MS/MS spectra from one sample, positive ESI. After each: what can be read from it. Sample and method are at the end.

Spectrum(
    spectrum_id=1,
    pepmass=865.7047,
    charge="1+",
    ms2=[(81.0703, 8, "C6H9+"), (95.0858, 7, "C7H11+"), (109.1013, 6, "C8H13+"), (123.1167, 5, "C9H15+"), (149.1322, 5, "C11H17+"), (197.0804, 100, "C10H13O4+"), (865.7042, 18, "C59H93O4+ precursor")]
)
Tentative composition C59H93O4+. Another ion of the same compound would help confirm this. Eluted at 15.8 min. CE 25.

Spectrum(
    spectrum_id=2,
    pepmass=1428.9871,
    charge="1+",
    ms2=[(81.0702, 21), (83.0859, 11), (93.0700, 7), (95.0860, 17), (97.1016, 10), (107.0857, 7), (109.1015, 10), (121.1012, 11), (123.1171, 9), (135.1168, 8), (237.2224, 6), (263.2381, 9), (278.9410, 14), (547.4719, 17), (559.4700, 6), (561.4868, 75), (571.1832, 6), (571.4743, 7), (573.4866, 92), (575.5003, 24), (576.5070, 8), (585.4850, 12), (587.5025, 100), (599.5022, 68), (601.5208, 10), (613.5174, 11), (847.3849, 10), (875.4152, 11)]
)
Low-mass fragments fit 135.1168 C10H15+, 123.1171 C9H15+, 121.1012 C9H13+, 109.1015 C8H13+, 107.0857 C8H11+, 97.1016 C7H13+, 95.0860 C7H11+, 93.0700 C7H9+, 83.0859 C6H11+, 81.0702 C6H9+. Eluted at 15.9 min. CE 25.

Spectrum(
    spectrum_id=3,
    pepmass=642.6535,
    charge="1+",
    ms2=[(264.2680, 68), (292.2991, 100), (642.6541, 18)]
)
Composition C44H84NO+; not identified further. Another ion of the same compound would help confirm this. Eluted at 15.9 min. CE 25.

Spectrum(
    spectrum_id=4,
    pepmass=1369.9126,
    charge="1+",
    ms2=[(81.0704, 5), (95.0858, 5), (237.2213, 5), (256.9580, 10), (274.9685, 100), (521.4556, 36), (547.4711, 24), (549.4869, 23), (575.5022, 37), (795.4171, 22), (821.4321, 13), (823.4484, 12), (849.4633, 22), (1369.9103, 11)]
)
Tentative composition C73H136NaO17P2+. Some main peaks are unassigned, so the spectrum may be mixed. Eluted at 15.9 min. CE 25.

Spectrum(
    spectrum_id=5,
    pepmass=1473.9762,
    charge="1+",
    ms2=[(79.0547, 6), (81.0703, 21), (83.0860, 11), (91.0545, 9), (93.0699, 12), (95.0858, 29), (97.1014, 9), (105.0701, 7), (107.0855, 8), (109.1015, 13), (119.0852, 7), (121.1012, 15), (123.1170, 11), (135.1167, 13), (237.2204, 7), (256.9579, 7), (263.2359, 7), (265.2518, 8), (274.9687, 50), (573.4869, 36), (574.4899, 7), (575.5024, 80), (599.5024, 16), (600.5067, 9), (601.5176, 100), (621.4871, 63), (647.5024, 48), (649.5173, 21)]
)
Low-mass fragments fit 135.1167 C10H15+, 123.1170 C9H15+, 121.1012 C9H13+, 119.0852 C9H11+, 109.1015 C8H13+, 107.0855 C8H11+, 105.0701 C8H9+, 97.1014 C7H13+, 95.0858 C7H11+, 93.0699 C7H9+, 91.0545 C7H7+, 83.0860 C6H11+, 81.0703 C6H9+, 79.0547 C6H7+. Eluted at 15.8 min. CE 25.

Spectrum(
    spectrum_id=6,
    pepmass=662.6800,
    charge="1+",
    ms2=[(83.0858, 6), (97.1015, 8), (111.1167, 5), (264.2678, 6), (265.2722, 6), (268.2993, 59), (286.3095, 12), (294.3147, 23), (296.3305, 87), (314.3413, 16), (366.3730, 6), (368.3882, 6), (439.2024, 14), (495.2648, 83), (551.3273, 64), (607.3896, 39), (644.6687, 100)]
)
Low-mass fragments fit 97.1015 C7H13+, 83.0858 C6H11+. Eluted at 15.8 min. CE 25.

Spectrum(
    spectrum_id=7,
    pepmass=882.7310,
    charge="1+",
    ms2=[(81.0703, 11, "C6H9+"), (95.0857, 9, "C7H11+"), (109.1014, 6, "C8H13+"), (121.1010, 5, "C9H13+"), (123.1165, 5, "C9H15+"), (149.1322, 4, "C11H17+"), (197.0804, 100, "C10H13O4+")]
)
Likely Ubiquinol, COc1c(O)c(C)c(CC=C(C)CCC=C(C)CCC=C(C)CCC=C(C)CCC=C(C)CCC=C(C)CCC=C(C)CCC=C(C)CCC=C(C)CCC=C(C)C)c(O)c1OC (C59H92O4, [M+NH4]+). Eluted at 15.9 min. CE 25.
Ranked candidates for C59H92O4 [M+NH4]+: Ubiquinol, COc1c(O)c(C)c(CC=C(C)CCC=C(C)CCC=C(C)CCC=C(C)CCC=C(C)CCC=C(C)CCC=C(C)CCC=C(C)CCC=C(C)CCC=C(C)C)c(O)c1OC, p=0.74; other, p=0.26

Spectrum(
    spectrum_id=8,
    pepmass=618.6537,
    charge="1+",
    ms2=[(83.0859, 2, "C6H11+"), (97.1014, 2, "C7H13+"), (111.1169, 1, "C8H15+"), (268.2992, 18, "C18H38N+"), (368.3878, 24, "C24H50NO+"), (618.6528, 100, "C42H84NO+ precursor")]
)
C42H84NO+; most likely C42H83NO as [M+H]+. No structure assigned. Eluted at 15.8 min. CE 25.
Ranked candidates for C42H83NO [M+H]+: N-[(Z)-octadec-9-enyl]tetracosanamide, CCCCCCCCC=CCCCCCCCCNC(=O)CCCCCCCCCCCCCCCCCCCCCCC, p=0.50; other, p=0.50

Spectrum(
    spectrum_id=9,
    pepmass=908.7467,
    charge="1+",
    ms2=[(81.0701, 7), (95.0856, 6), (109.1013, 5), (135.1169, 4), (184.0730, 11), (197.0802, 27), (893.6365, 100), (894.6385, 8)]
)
Low-mass fragments fit 109.1013 C8H13+, 95.0856 C7H11+, 81.0701 C6H9+. Eluted at 15.9 min. CE 25.

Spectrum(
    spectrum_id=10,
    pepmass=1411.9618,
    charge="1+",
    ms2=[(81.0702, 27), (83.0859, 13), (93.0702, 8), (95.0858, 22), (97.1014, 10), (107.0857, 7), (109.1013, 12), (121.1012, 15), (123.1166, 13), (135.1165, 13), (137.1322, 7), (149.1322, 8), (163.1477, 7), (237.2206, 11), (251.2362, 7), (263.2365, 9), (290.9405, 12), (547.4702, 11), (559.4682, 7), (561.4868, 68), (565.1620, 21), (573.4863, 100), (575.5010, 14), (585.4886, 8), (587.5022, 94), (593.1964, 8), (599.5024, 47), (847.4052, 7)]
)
Low-mass fragments fit 149.1322 C11H17+, 137.1322 C10H17+, 135.1165 C10H15+, 123.1166 C9H15+, 121.1012 C9H13+, 109.1013 C8H13+, 107.0857 C8H11+, 97.1014 C7H13+, 95.0858 C7H11+, 93.0702 C7H9+, 83.0859 C6H11+, 81.0702 C6H9+. Eluted at 15.9 min. CE 25.

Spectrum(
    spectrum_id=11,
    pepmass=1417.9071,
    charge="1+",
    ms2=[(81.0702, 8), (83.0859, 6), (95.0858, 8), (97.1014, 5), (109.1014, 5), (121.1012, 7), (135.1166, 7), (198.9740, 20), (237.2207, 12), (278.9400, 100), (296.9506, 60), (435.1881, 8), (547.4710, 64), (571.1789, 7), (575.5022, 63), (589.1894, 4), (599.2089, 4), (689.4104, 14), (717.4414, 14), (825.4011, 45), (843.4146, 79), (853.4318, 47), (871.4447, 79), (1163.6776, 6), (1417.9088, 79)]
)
Tentative composition C77H136NaO17P2+. Some main peaks are unassigned, so the spectrum may be mixed. Eluted at 15.9 min. CE 25.

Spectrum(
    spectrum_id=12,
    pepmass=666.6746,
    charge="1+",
    ms2=[(266.2835, 8, "C18H36N+"), (280.2987, 7), (284.2939, 18), (298.3097, 17, "C19H40NO+"), (302.3040, 8), (316.3204, 9, "C19H42NO2+"), (368.3873, 5), (382.4042, 7, "C25H52NO+"), (630.6520, 6), (648.6637, 100, "C43H86NO2+ loss of H2O"), (666.6763, 17, "C43H88NO3+ precursor")]
)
A weak lead: Cer 43:0;O2, C43H87NO3, [M+H]+. Eluted at 15.9 min. CE 25.

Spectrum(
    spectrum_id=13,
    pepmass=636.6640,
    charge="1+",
    ms2=[(268.2991, 100, "C18H38N+"), (286.3097, 19, "C18H40NO+"), (368.3878, 29, "C24H50NO+"), (618.6531, 60), (636.6639, 25, "C42H86NO2+ precursor")]
)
[M+H]+ of C42H85NO2; a weak lead is N-[(2S,3R)-3-hydroxyoctadecan-2-yl]tetracosanamide, CCCCCCCCCCCCCCCCCCCCCCCC(=O)NC(C)C(O)CCCCCCCCCCCCCCC or something close to it. Eluted at 15.8 min. CE 25.
Ranked candidates for C42H85NO2 [M+H]+: N-[(2S,3R)-3-hydroxyoctadecan-2-yl]tetracosanamide, CCCCCCCCCCCCCCCCCCCCCCCC(=O)NC(C)C(O)CCCCCCCCCCCCCCC, p=0.53; N-(1-hydroxyoctadecan-2-yl)tetracosanamide, CCCCCCCCCCCCCCCCCCCCCCCC(=O)NC(CO)CCCCCCCCCCCCCCCC, p=0.05; other, p=0.42

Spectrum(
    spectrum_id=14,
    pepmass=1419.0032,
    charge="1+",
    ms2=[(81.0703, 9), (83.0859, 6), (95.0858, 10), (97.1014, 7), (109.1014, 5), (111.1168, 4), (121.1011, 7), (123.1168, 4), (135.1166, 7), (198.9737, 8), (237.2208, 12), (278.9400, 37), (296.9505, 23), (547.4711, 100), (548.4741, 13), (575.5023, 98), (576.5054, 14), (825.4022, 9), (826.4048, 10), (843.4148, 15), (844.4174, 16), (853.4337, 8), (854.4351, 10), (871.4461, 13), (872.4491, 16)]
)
Low-mass fragments fit 135.1166 C10H15+, 121.1011 C9H13+, 109.1014 C8H13+, 97.1014 C7H13+, 95.0858 C7H11+, 83.0859 C6H11+, 81.0703 C6H9+. Eluted at 15.9 min. CE 25.

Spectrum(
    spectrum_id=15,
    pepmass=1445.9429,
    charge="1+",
    ms2=[(81.0703, 6, "C6H9+"), (95.0858, 6, "C7H11+"), (121.1011, 5, "C9H13+"), (135.1167, 4, "C10H15+"), (256.9581, 11, "C3H8NaO8P2+"), (274.9685, 100, "C3H10NaO9P2+"), (311.2574, 12, "C19H35O3+"), (547.4708, 9), (573.4870, 9), (575.5021, 43), (597.4864, 28), (599.5017, 7), (601.5163, 4), (625.5172, 5), (849.4636, 20), (871.4475, 25), (899.4821, 4), (1445.9358, 9, "C79H140NaO17P2+ precursor")]
)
A weak lead: CL 70:7, C79H140O17P2, [M+Na]+. Another ion of the same compound would help confirm this. Eluted at 15.9 min. CE 25.

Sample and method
Organism or sample type: Homo sapiens
MS platform: ABI Sciex 6600 TripleTOF
Study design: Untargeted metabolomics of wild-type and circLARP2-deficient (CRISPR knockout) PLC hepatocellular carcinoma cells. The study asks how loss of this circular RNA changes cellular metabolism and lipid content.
This injection: strain: PLC/PRF/5 (PLC) hepatocellular carcinoma cell line; genotype: wild type; material: Cultured cells; chromatography: HILIC; ACQUITY UPLC BEH Amide (100 x 2.1mm,1.7um)
Title: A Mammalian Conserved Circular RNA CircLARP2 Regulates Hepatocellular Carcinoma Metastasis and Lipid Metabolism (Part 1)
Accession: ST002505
